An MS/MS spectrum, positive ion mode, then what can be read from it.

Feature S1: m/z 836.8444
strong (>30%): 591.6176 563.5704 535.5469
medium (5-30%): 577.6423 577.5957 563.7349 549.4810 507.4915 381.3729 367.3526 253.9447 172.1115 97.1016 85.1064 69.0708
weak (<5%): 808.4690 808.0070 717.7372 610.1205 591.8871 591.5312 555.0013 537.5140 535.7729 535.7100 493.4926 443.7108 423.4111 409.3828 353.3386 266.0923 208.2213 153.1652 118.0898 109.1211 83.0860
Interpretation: Best ion formula, uncertain: C54H110NO4+. Elutes at 723 s.

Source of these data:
Organism or sample type: Canis lupus familiaris
Sample: material: duodenum contents (pooled); method: LC-QTOF CSH column, positive mode, MS/MS
Dataset: Metabolomics Workbench ST000328 - GNPS - Primary metabolites at different points along dog gastrointestinal tract (CSH chromatography)
Accession: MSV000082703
